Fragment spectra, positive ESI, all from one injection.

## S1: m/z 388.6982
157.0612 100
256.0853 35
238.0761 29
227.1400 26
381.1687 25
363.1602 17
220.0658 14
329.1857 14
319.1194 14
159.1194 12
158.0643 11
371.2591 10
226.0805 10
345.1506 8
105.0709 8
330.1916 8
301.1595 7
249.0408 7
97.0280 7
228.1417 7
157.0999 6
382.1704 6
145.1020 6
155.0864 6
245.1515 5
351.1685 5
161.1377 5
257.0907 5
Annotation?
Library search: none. No formula scored well. By mass alone: 155.0864 C12H11+, 145.1020 C11H13+, 105.0709 C8H9+. RT = 5.1 min

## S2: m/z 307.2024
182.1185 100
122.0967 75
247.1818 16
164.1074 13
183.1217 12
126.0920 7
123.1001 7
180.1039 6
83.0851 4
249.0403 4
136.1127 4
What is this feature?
Tentative composition C17H27N2O3+. Estimated probability 0.51. RT = 5.1 min.
Peak assignments: 83.0851: C6H11+; 122.0967: C8H12N+; 126.0920: C7H12NO+; 164.1074: C10H14NO+; 182.1185: C10H16NO2+; 247.1818: C15H23N2O+

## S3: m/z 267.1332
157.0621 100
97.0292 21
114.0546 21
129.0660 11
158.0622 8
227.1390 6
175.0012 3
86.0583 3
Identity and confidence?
C11H20N2NaO4+; most likely C11H20N2O4 as [M+Na]+. No structure assigned. Likely class: Carboxylic acids and derivatives. This ion alone may not settle the call. Estimated probability 0.90. RT = 5.2 min.
Peak assignments: 97.0292: C5H5O2+; 114.0546: C5H8NO2+; 129.0660: C5H9N2O2+; 227.1390: C11H19N2O3+

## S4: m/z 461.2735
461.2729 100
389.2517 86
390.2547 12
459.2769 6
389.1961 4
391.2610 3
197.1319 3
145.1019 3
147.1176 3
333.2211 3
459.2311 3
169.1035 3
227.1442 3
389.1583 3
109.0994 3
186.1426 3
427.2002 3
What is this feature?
C21H42NaO9+; most likely C21H42O9 as [M+Na]+. No structure assigned. Estimated probability 0.75. RT = 5.3 min.
Structure candidates for C21H42O9 [M+Na]+, most likely first: CC(O)COC(C)COC(C)COC(C)COC(C)COC(C)COCCC(=O)O: 0.24; CC(O)COC(C)COC(C)COC(C)COC(C)COC(C)COC(C)C(=O)O (in silico): 0.11; none of these: 0.65

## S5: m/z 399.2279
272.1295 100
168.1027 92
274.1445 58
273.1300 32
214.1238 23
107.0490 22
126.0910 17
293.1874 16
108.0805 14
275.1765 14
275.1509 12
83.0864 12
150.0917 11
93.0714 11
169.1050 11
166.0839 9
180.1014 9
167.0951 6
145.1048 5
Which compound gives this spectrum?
C23H31N2O4+; most likely C23H30N2O4 as [M+H]+. No structure assigned. A better scan would help confirm this. Estimated probability 0.89. RT = 5.6 min.
Peak assignments: 83.0864: C6H11+; 107.0490: C7H7O+; 108.0805: C7H10N+; 126.0910: C7H12NO+; 150.0917: C9H12NO+; 168.1027: C9H14NO2+; 180.1014: C10H14NO2+; 214.1238: C14H16NO+; 272.1295: C16H18NO3+; 274.1445: C16H20NO3+; 275.1509: C16H21NO3+•; 275.1765: C16H23N2O2+; 293.1874: C16H25N2O3+

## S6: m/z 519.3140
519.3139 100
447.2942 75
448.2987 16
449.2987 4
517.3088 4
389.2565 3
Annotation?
C24H48NaO10+; most likely C24H48O10 as [M+Na]+. No structure assigned. Likely class: Carboxylic acids and derivatives. Estimated probability 0.85. RT = 5.7 min.
Peak assignments: 389.2565: C20H37O7+
Structure candidates for C24H48O10 [M+Na]+, most likely first: CC(O)COC(C)COC(C)COC(C)COC(C)COC(C)COC(C)COCCC(=O)O: 0.22; CC(O)COC(C)COC(C)COC(C)COC(C)COC(C)COC(C)COC(C)C(=O)O (in silico): 0.04; CCCCCCCOCCOCCOCCOCCOCCOCCOCCOCCC(=O)O: 0.03; CC(CO)OCC(C)OCC(C)OCC(C)OCC(C)OCC(C)OCC(C)OCCC(=O)O (in silico): 0.03; none of these: 0.68

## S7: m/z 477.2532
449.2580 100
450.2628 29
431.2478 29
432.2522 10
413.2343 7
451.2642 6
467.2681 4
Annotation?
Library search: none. Candidate ion formulas, none certain: C25H38N2O5P+ (64% of fragment height). Mass differences fit CO to 449.2580, CH2O2 to 431.2478. RT = 6.0 min

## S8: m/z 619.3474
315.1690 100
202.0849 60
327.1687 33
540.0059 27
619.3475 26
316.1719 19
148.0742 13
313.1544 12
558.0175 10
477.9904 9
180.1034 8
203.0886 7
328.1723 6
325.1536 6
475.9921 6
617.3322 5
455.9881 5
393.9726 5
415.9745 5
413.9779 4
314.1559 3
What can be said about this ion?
[M+Na]+ of C33H48N4O6, probably Stercobilinogen, CCC1C(=O)NC(Cc2[nH]c(Cc3[nH]c(CC4NC(=O)C(C)C4CC)c(C)c3CCC(=O)O)c(CCC(=O)O)c2C)C1C. Estimated probability 0.71. RT = 6.0 min.
Peak assignments: 148.0742: C7H11NNaO+; 180.1034: C10H14NO2+; 202.0849: C10H13NNaO2+; 619.3475: C33H48N4NaO6+ (precursor)
Structure candidates for C33H48N4O6 [M+Na]+, most likely first: Stercobilinogen, CCC1C(=O)NC(Cc2[nH]c(Cc3[nH]c(CC4NC(=O)C(C)C4CC)c(C)c3CCC(=O)O)c(CCC(=O)O)c2C)C1C: 0.71; none of these: 0.29

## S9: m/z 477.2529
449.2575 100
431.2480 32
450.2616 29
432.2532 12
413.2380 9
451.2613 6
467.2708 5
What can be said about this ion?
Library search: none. Candidate ion formulas, none certain: C25H38N2O5P+ (69% of fragment height). Mass differences fit CO to 449.2575, CH2O2 to 431.2480. RT = 6.0 min

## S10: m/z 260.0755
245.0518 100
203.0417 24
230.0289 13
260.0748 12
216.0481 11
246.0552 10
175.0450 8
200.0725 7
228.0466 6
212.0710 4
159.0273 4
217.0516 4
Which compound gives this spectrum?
C14H14NO2S+; most likely C14H13NO2S as [M+H]+. No structure assigned. Estimated probability 0.88. RT = 6.5 min.
Peak assignments: 200.0725: C12H10NO2+; 203.0417: C11H9NOS+•; 212.0710: C13H10NO2+; 216.0481: C12H10NOS+; 230.0289: C12H8NO2S+; 245.0518: C13H11NO2S+•; 260.0748: C14H14NO2S+ (precursor)

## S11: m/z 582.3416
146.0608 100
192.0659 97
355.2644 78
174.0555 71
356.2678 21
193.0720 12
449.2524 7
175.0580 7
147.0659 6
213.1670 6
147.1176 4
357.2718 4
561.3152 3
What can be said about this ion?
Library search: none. Candidate ion formulas, none certain: C32H49NNaO7+ (90% of fragment height). RT = 6.7 min

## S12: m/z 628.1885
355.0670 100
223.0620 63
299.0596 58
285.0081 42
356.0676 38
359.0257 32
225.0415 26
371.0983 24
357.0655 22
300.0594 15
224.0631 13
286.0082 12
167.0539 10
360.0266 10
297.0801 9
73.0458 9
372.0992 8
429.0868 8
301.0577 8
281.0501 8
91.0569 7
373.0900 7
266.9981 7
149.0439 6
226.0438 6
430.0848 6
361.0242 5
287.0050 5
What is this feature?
Likely siloxane background ion. Estimated probability 0.95. RT = 9.4 min

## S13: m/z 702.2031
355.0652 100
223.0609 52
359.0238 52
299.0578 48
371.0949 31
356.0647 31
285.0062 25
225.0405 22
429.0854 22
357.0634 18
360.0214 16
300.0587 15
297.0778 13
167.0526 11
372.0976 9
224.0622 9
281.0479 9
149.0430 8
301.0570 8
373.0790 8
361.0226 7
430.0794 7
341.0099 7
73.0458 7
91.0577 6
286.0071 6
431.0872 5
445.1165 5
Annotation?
Likely siloxane background ion. Estimated probability 0.95. RT = 9.9 min

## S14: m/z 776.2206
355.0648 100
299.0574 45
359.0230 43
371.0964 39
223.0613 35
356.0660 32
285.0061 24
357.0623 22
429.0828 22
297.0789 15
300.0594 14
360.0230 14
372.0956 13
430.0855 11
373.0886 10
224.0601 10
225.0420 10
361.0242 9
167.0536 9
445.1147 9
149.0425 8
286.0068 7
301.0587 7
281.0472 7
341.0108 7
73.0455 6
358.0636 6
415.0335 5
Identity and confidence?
Likely siloxane background ion. Estimated probability 0.95. RT = 10.3 min

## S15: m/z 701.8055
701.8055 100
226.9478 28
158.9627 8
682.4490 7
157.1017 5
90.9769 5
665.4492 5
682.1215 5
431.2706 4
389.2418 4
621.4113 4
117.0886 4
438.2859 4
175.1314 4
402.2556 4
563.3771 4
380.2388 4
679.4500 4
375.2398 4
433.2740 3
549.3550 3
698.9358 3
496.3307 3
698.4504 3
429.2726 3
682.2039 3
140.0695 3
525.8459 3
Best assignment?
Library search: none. No formula scored well. By mass alone: 157.1017 C12H13+. RT = 11.9 min

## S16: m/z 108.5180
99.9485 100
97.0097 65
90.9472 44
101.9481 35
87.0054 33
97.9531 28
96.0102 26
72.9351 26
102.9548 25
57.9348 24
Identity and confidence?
Likely inorganic or metal-containing ion. A better scan would help confirm this. Estimated probability 0.74. RT = 12.3 min

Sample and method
Organism or sample type: Rattus norvegicus
MS platform: impact
This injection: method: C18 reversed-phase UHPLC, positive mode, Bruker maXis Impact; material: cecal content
